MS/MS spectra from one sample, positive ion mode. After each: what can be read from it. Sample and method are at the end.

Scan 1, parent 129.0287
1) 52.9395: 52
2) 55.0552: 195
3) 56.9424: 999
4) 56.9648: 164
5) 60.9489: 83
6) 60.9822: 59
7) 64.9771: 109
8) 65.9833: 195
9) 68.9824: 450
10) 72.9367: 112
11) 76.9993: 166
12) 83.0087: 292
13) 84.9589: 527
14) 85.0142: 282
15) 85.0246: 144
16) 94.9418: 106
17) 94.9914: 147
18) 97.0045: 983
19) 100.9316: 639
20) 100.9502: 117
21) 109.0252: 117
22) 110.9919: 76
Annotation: Reads as inorganic or metal-containing ion. A better scan would help confirm this. (p = 0.78). Retention time: 1207 s.

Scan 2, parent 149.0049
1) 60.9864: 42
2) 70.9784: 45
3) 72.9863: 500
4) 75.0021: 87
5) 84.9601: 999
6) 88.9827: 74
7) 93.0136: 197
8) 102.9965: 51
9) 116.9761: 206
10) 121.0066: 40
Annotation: Reads as inorganic or metal-containing ion. (p = 0.80). Retention time: 1209 s.

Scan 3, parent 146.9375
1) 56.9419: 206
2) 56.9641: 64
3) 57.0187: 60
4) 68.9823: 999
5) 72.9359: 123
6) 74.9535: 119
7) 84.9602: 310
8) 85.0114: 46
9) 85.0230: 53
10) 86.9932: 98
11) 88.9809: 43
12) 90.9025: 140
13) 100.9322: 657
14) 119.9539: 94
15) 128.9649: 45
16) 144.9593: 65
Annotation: Reads as inorganic or metal-containing ion. (p = 0.80). Retention time: 1212 s.

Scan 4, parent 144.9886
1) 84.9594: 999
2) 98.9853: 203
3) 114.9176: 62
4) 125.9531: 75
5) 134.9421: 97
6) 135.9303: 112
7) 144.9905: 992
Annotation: Reads as inorganic or metal-containing ion. (p = 0.80). Retention time: 1215 s.

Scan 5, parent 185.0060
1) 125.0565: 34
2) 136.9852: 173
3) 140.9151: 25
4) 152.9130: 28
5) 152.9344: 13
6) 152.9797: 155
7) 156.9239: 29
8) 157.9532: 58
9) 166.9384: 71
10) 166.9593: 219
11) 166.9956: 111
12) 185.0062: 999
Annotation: Reads as inorganic or metal-containing ion. (p = 0.65). Retention time: 1217 s.

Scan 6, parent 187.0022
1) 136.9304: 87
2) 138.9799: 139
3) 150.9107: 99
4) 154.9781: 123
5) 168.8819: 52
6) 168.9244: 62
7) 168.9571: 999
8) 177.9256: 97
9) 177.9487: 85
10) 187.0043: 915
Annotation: Reads as inorganic or metal-containing ion. A better scan would help confirm this. (p = 0.78). Retention time: 1220 s.

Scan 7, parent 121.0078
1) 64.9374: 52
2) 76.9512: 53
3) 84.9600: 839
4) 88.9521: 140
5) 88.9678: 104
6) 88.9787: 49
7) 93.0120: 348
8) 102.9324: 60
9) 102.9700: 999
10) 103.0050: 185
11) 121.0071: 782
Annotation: Reads as inorganic or metal-containing ion. (p = 0.80). Retention time: 1220 s.

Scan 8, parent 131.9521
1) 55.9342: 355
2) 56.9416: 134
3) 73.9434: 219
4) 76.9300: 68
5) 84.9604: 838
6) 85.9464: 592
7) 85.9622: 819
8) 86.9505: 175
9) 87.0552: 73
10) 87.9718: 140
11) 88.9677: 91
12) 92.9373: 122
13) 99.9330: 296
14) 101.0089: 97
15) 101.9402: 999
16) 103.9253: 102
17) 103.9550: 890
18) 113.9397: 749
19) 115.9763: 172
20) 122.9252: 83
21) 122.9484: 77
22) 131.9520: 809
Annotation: Reads as inorganic or metal-containing ion. (p = 0.80). Retention time: 1221 s.

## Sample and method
Organism or sample type: Mus musculus
Acquired on: 6545 Q-TOF LC/MS
Preparation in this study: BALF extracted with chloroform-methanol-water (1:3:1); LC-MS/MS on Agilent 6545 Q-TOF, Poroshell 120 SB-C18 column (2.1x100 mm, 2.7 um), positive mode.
Extract: chloroform-methanol-water (1:3:1)
Health: ARDS model
Latitude and longitude as deposited: 40.00 N, 83.02 W
Treatment: LPS-induced ARDS, no EV
Material: bronchoalveolar lavage fluid
Data set: Metadata upload MSV000089900 -GNPS - Untargeted metabolomics of mice BALF (treatment of ARDS with engineered EVs) (POSITIVE mode)
